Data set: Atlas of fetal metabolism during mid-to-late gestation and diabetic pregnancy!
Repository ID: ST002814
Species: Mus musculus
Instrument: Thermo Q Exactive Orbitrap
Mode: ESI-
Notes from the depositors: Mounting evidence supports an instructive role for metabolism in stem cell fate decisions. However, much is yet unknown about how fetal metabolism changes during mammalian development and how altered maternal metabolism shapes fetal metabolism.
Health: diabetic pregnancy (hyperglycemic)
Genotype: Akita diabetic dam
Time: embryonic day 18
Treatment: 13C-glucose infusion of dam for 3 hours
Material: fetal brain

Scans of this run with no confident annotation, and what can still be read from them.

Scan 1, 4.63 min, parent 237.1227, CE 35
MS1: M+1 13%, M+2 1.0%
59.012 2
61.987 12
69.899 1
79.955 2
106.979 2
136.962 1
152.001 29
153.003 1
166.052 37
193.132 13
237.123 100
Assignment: Best ion formula, uncertain: C12H17N2O3-. This scan alone may not settle the call.

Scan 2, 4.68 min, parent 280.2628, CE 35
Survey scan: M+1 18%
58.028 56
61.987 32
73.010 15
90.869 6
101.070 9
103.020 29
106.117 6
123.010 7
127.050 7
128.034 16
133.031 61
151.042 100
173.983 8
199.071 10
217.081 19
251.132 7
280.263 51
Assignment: Best ion formula, uncertain: C18H34NO-. This scan alone may not settle the call. Much of the strong signal is not assigned to this ion.

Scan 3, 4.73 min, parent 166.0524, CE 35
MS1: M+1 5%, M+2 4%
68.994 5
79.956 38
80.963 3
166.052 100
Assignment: Likely inorganic or metal-containing ion. This scan alone may not settle the call.

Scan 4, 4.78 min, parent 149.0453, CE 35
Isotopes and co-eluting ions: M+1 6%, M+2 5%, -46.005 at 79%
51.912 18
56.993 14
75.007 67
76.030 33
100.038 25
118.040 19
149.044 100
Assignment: Best ion formula, uncertain: C5H9O5-. This scan alone may not settle the call. Much of the strong signal is not assigned to this ion.

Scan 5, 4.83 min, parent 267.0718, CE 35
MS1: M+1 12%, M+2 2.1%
135.029 100 C4H7O5-
267.072 15 C10H11N4O5- (precursor)
Assignment: Likely Inosine, O=c1nc[nH]c2c1ncn2C1OC(CO)C(O)C1O (C10H12N4O5, [M-H]-).
Ranked candidates for C10H12N4O5 [M-H]-: 0.74 Inosine, O=c1nc[nH]c2c1ncn2C1OC(CO)C(O)C1O; 0.06 Allopurinol riboside, OCC1OC(n2ncc3c(O)ncnc32)C(O)C1O; 0.20 none of these

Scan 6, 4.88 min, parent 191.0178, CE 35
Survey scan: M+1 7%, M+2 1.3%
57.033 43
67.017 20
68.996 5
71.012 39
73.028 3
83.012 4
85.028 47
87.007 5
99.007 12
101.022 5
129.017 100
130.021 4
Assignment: The ion is C6H7O7-. Much of the strong signal is not assigned to this ion.

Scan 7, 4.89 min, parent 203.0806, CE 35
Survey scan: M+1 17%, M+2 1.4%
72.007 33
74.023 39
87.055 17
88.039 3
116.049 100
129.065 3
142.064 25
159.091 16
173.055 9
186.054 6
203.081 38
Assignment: Best ion formula, uncertain: C11H11N2O2-. This spectrum alone may not be enough to confirm it. Much of the strong signal is not assigned to this ion.

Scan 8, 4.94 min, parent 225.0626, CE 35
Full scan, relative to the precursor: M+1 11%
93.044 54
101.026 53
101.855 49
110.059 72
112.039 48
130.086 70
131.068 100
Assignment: The ion is C11H10N2NaO2-. Another ion of the same compound would help confirm this.

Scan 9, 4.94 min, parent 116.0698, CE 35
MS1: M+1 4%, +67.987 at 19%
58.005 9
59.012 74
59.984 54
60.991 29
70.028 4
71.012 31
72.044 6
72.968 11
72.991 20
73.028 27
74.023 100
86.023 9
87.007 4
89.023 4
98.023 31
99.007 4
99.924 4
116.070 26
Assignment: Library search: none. Formula: undetermined. Mass differences fit C3H6 to 74.023, C2H7N to 71.012.

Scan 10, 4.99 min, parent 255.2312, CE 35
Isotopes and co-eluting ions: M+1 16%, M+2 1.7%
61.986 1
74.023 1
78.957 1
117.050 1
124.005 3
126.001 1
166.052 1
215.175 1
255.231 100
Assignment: Best ion formula, uncertain: C16H31O2-. This scan alone may not settle the call.

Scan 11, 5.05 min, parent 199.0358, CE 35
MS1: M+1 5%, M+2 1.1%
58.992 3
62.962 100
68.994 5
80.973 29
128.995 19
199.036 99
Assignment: Best ion formula, uncertain: C5H12O6P-. Much of the strong signal is not assigned to this ion.

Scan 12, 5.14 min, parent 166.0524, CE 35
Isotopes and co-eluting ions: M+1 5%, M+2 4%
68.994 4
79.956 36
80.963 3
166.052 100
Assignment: Likely inorganic or metal-containing ion. This scan alone may not settle the call.

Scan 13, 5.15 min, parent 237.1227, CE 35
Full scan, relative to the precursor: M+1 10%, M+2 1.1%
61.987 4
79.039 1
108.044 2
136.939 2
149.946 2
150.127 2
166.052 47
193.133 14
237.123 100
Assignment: Best ion formula, uncertain: C12H17N2O3-.

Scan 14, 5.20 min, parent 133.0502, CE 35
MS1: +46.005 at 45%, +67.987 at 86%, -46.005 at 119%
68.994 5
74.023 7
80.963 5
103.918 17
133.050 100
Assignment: Best ion formula, uncertain: C5H9O4-.

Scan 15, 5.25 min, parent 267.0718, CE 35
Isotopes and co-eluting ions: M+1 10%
135.029 100 C4H7O5-
267.071 15 C10H11N4O5- (precursor)
Assignment: [M-H]- of C10H12N4O5; a weak lead is Inosine, O=c1nc[nH]c2c1ncn2C1OC(CO)C(O)C1O or something close to it.
Ranked candidates for C10H12N4O5 [M-H]-: 0.48 Inosine, O=c1nc[nH]c2c1ncn2C1OC(CO)C(O)C1O; 0.06 Allopurinol riboside, OCC1OC(n2ncc3c(O)ncnc32)C(O)C1O; 0.04 2-(hydroxymethyl)-5-(7H-purin-6-yloxy)oxolane-3,4-diol, OCC1OC(Oc2ncnc3nc[nH]c23)C(O)C1O; 0.04 2-(hydroxymethyl)-5-(2-hydroxypurin-9-yl)oxolane-3,4-diol, O=c1nc2c(c[nH]1)ncn2C1OC(CO)C(O)C1O; 0.38 none of these

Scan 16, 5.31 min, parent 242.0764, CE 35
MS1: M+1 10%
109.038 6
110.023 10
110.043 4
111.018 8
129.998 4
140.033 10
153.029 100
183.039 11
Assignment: The ion is C9H12N3O5-. Much of the strong signal is not assigned to this ion.

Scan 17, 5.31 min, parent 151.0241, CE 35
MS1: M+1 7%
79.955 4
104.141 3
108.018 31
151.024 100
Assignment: Best ion formula, uncertain: C4H7O6-.

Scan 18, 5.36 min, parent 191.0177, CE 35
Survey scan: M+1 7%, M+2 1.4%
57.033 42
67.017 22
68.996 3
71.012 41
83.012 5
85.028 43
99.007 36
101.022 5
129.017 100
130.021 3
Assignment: The ion is C6H7O7-. Much of the strong signal is not assigned to this ion.

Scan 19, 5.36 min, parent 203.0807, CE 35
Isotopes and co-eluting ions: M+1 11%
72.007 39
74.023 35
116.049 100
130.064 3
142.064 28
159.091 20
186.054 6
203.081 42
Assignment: Best ion formula, uncertain: C11H11N2O2-. This spectrum alone may not be enough to confirm it. Much of the strong signal is not assigned to this ion.

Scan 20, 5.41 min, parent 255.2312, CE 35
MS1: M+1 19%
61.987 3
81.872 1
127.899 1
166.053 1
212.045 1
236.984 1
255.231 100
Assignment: Best ion formula, uncertain: C16H31O2-.

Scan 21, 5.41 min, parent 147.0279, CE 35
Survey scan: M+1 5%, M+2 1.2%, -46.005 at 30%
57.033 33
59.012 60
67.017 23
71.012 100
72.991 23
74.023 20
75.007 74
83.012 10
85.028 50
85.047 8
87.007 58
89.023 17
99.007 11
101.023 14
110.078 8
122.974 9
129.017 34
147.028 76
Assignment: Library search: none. Formula: undetermined. Mass differences fit H2O to 129.017, CH2O2 to 101.023, C2H4O2 to 87.007.

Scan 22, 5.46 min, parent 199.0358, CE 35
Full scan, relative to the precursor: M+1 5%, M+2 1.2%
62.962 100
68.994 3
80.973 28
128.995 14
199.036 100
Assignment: Best ion formula, uncertain: C5H12O6P-. Much of the strong signal is not assigned to this ion.

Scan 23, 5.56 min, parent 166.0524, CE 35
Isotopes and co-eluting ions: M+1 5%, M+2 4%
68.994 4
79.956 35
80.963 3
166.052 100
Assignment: Likely inorganic or metal-containing ion. This scan alone may not settle the call.

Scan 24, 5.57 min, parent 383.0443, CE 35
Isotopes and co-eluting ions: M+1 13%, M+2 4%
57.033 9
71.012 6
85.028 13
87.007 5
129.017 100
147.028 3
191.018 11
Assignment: The ion is C12H15O14-. Another ion of the same compound would help confirm this. Much of the strong signal is not assigned to this ion.

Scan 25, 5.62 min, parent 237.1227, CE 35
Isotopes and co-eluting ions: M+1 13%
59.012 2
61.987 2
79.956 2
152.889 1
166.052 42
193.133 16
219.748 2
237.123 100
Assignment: Best ion formula, uncertain: C12H17N2O3-. This scan alone may not settle the call.
